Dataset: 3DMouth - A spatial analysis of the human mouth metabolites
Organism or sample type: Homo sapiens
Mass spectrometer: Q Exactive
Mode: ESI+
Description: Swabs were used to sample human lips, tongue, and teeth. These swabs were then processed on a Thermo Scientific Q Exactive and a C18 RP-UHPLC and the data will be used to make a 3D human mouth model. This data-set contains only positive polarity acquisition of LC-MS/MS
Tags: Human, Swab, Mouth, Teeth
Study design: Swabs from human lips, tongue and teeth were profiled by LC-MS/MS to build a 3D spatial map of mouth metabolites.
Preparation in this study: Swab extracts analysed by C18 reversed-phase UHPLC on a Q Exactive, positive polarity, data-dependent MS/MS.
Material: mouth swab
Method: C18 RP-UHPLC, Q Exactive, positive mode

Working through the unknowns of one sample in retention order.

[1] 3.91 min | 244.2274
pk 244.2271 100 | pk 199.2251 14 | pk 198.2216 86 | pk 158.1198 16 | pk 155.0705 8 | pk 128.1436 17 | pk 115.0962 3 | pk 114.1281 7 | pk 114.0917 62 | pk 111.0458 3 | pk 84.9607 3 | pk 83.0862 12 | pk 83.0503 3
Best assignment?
C14H30NO2+; most likely C14H29NO2 as [M+H]+. No structure assigned. Likely class: Carboxylic acids and derivatives. This scan alone may not settle the call.
Fragment ions: 244.2271: C14H30NO2+ (precursor) | 198.2216: C13H28N+ (loss of CH2O2) | 158.1198: C8H16NO2+ (loss of C6H14) | 128.1436: C8H18N+ | 114.1281: C7H16N+ | 114.0917: C6H12NO+ | 83.0862: C6H11+

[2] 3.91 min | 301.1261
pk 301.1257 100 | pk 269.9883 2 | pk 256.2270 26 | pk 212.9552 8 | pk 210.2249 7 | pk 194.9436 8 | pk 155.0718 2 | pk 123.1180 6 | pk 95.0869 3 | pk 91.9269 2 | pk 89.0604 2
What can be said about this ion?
By mass alone: 123.1180 C9H15+, 95.0869 C7H11+, 89.0604 C4H9O2+. No formula scored well. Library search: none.

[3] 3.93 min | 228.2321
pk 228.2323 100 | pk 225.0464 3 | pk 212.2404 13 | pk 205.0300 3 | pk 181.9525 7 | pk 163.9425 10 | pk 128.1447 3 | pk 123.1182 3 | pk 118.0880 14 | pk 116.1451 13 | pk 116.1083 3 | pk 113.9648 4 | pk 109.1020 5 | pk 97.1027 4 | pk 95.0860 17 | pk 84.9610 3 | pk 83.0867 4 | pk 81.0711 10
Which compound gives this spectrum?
Ion formula probably C14H30NO+. This scan alone may not settle the call.

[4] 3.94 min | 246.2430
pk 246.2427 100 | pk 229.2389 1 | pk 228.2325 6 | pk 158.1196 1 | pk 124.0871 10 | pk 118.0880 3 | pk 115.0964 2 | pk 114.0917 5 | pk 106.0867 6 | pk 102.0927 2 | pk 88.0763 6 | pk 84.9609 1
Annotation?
Ion formula C14H32NO2+; adduct and structure open.
Fragment ions: 246.2427: C14H32NO2+ (precursor) | 228.2325: C14H30NO+ (loss of H2O)

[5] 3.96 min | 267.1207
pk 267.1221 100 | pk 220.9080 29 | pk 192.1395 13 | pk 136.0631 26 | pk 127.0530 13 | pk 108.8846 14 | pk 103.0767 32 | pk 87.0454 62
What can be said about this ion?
By mass alone: 103.0767 C5H11O2+, 87.0454 C4H7O2+. No formula scored well. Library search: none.

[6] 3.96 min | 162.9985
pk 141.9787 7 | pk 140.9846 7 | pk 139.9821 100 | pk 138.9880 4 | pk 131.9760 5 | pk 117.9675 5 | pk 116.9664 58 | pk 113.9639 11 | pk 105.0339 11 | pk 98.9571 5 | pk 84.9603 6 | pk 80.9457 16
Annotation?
Reads as inorganic or metal-containing ion.

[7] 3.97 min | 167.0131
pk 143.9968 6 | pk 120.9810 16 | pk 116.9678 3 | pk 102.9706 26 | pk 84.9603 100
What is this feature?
Reads as inorganic or metal-containing ion.

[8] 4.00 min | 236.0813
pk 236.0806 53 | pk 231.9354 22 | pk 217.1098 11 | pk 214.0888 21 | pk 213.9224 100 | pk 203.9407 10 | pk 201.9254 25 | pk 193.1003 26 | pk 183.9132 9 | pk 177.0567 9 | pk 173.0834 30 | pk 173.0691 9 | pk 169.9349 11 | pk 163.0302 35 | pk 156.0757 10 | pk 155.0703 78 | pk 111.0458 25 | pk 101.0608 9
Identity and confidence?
By mass alone: 111.0458 C6H7O2+. No formula scored well. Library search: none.

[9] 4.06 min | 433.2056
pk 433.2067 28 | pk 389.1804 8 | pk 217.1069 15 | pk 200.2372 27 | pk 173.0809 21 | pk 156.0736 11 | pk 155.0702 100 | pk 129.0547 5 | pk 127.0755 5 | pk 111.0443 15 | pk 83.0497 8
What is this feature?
[M+H]+ of C20H32O10; best candidate, uncertain: 1,4,7,14,17,20-hexaoxacyclohexacosane-8,13,21,26-tetrone, O=C1CCCCC(=O)OCCOCCOC(=O)CCCCC(=O)OCCOCCO1. Likely class: Carboxylic acids and derivatives.
Fragment ions: 433.2067: C20H33O10+ (precursor) | 389.1804: C18H29O9+ (loss of C2H4O) | 217.1069: C10H17O5+ | 173.0809: C8H13O4+ | 155.0702: C8H11O3+ | 129.0547: C6H9O3+ | 127.0755: C7H11O2+ | 111.0443: C6H7O2+ | 83.0497: C5H7O+
Chance of each structure for C20H32O10 [M+H]+: 1,4,7,14,17,20-hexaoxacyclohexacosane-8,13,21,26-tetrone, O=C1CCCCC(=O)OCCOCCOC(=O)CCCCC(=O)OCCOCCO1: 66% | none of these: 34%

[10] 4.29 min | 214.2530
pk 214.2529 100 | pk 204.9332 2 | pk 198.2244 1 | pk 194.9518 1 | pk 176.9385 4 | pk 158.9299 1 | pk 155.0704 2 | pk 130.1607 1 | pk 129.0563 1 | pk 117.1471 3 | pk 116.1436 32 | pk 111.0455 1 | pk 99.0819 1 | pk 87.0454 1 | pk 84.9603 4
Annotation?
Ion formula C14H32N+; adduct and structure open. Likely class: Organonitrogen compounds. This scan alone may not settle the call.
Fragment ions: 214.2529: C14H32N+ (precursor) | 130.1607: C8H20N+ (loss of C6H12) | 116.1436: C7H18N+ (loss of C7H14)

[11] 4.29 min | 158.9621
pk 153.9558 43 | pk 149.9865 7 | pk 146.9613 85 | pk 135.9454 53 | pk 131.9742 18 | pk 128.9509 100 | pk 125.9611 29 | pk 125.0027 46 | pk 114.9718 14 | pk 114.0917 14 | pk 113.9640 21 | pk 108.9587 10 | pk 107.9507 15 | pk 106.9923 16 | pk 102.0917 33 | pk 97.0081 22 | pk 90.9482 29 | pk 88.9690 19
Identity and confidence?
Reads as inorganic or metal-containing ion.

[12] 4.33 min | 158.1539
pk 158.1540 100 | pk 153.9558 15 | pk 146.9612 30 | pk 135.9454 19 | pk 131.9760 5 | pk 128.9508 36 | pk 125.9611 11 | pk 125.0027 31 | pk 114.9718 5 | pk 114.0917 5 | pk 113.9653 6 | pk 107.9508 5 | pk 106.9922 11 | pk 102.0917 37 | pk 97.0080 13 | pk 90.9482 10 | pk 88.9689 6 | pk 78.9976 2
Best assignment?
Ion formula probably C9H20NO+. Some main peaks are unassigned, so the spectrum may be mixed.

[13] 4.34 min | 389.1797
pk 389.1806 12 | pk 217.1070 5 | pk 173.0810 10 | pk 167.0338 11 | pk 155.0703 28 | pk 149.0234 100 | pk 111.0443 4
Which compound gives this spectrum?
[M+H]+ of C18H28O9; best candidate, uncertain: 1,4,7,14,17-pentaoxacyclotricosane-8,13,18,23-tetrone, O=C1CCCCC(=O)OCCOC(=O)CCCCC(=O)OCCOCCO1.
Fragment ions: 389.1806: C18H29O9+ (precursor) | 217.1070: C10H17O5+ | 173.0810: C8H13O4+ | 167.0338: C8H7O4+ | 155.0703: C8H11O3+ | 149.0234: C8H5O3+ | 111.0443: C6H7O2+
Chance of each structure for C18H28O9 [M+H]+: 1,4,7,14,17-pentaoxacyclotricosane-8,13,18,23-tetrone, O=C1CCCCC(=O)OCCOC(=O)CCCCC(=O)OCCOCCO1: 61% | none of these: 39%

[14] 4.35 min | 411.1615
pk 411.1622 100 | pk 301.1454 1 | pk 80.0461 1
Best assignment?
Ion formula probably C18H28NaO9+. Another ion of the same compound would help confirm this.

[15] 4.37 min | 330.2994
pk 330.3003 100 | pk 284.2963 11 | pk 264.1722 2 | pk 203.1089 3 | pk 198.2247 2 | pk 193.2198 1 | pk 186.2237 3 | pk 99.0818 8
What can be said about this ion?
Ion formula probably C19H40NO3+. This scan alone may not settle the call.
Fragment ions: 330.3003: C19H40NO3+ (precursor) | 284.2963: C18H38NO+ (loss of CH2O2) | 186.2237: C12H28N+ | 99.0818: C6H11O+
